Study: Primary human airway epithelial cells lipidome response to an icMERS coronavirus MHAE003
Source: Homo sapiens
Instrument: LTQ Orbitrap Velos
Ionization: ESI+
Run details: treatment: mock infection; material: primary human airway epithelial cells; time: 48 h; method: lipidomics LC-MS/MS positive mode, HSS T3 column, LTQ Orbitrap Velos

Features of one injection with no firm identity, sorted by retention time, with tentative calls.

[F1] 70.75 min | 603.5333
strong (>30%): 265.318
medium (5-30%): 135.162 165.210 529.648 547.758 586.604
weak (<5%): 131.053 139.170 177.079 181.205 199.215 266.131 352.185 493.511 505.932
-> Ion formula probably C39H71O4+.

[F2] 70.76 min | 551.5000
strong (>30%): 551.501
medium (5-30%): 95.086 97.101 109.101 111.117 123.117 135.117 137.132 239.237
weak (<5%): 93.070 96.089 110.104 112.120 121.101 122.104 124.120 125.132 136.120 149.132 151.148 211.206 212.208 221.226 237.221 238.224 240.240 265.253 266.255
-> Ion formula C35H67O4+; adduct and structure open.
Peaks: 551.501 C35H67O4+ (precursor); 265.253 C18H33O+; 239.237 C16H31O+; 237.221 C16H29O+; 221.226 C16H29+; 211.206 C14H27O+; 151.148 C11H19+; 149.132 C11H17+; 137.132 C10H17+; 135.117 C10H15+; 125.132 C9H17+; 123.117 C9H15+; 121.101 C9H13+; 111.117 C8H15+; 109.101 C8H13+; 97.101 C7H13+; 95.086 C7H11+; 93.070 C7H9+

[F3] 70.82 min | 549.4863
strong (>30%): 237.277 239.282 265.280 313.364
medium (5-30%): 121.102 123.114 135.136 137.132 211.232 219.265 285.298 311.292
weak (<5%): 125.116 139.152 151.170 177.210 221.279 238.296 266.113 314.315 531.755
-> Ion formula C35H65O4+; adduct and structure open. This scan alone may not settle the call. Some main peaks are unassigned, so the spectrum may be mixed.

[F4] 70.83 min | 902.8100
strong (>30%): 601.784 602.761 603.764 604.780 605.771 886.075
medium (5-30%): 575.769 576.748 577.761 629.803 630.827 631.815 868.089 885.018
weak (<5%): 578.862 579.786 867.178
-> Ion formula probably C57H108NO6+. This scan alone may not settle the call.

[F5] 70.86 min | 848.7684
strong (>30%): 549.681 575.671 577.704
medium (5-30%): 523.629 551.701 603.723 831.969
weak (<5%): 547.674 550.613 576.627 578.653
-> Ion formula probably C53H102NO6+.

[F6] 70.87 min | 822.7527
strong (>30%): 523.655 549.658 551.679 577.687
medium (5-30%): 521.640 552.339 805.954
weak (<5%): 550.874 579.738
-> Ion formula C51H100NO6+; adduct and structure open. This scan alone may not settle the call.

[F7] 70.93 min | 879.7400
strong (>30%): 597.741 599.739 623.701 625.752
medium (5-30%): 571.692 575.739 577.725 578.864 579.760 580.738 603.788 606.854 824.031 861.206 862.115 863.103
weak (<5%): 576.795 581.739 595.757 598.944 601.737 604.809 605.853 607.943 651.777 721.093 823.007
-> Ion formula probably C57H99O6+. This scan alone may not settle the call.

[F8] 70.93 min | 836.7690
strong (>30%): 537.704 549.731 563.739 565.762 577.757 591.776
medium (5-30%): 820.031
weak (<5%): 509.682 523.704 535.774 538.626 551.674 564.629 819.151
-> Ion formula C52H102NO6+; adduct and structure open. This scan alone may not settle the call.

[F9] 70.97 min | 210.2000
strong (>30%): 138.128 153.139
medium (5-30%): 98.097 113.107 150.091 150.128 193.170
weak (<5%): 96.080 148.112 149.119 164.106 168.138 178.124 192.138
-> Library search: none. No formula scored well.

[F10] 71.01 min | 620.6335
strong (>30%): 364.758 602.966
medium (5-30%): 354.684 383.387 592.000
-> Ion formula probably C41H82NO2+. This scan alone may not settle the call.

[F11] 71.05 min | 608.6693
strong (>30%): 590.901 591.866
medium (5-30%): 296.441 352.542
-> Reads as inorganic or metal-containing ion. This scan alone may not settle the call.

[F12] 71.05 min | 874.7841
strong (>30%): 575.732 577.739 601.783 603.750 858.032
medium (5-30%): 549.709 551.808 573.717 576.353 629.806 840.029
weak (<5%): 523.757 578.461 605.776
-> Ion formula probably C55H104NO6+.

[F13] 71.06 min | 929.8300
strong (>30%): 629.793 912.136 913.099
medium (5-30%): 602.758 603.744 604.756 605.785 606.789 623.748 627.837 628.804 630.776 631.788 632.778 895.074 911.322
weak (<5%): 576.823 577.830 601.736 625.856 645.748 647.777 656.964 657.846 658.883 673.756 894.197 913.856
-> Ion formula probably C59H110NO6+. What was isolated is the M+1 isotope of that ion.

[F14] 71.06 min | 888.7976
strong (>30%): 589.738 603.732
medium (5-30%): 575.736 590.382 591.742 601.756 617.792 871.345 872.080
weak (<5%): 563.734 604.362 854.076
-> Ion formula C56H106NO6+; adduct and structure open. This scan alone may not settle the call.

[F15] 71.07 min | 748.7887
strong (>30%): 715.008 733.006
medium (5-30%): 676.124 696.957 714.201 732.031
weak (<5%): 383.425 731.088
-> Ion formula probably C50H102NO2+. This scan alone may not settle the call. Some main peaks are unassigned, so the spectrum may be mixed.

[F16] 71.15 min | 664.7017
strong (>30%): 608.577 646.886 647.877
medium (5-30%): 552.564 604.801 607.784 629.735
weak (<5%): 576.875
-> Reads as inorganic or metal-containing ion.

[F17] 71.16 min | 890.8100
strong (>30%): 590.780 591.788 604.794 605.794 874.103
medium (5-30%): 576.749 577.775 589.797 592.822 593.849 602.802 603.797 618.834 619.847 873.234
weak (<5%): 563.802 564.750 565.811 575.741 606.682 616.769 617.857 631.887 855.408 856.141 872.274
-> Ion formula probably C56H106NO6+. What was isolated is the M+2 isotope of that ion.

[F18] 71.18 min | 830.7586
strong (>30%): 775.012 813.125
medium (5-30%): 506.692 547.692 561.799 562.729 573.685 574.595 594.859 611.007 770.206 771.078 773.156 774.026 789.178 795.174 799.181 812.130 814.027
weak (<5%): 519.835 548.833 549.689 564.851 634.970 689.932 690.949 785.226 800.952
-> Ion formula probably C53H100NO5+. This scan alone may not settle the call.

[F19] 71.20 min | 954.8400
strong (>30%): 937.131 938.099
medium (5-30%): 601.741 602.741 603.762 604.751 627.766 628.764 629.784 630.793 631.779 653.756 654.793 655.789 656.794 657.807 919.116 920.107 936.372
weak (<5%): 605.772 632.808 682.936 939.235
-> Ion formula probably C61H110NO6+. What was isolated is the M+2 isotope of that ion.
